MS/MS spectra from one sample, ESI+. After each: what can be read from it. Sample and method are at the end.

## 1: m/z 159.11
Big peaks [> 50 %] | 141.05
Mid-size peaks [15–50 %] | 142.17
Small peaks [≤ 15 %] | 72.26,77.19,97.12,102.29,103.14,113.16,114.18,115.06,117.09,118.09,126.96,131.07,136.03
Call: Ion formula probably C7H15N2O2+. The call may need more than this one scan. It comes off at 439 s. Collision energy 35.

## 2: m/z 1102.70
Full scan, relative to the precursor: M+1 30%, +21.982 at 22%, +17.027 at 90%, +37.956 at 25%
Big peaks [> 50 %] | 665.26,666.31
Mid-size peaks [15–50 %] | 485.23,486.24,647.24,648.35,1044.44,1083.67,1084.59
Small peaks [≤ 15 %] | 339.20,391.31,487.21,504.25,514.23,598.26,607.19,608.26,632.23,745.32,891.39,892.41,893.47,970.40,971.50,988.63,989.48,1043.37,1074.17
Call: Ion formula probably C56H100N3O18+. The call may need more than this one scan. (p = 0.55). It comes off at 436 s. Collision energy 35.

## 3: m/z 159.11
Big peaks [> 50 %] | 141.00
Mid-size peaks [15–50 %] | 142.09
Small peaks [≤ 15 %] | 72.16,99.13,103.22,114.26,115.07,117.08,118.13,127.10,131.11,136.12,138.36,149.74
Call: Ion formula probably C7H15N2O2+. The call may need more than this one scan. It comes off at 437 s. Collision energy 35.
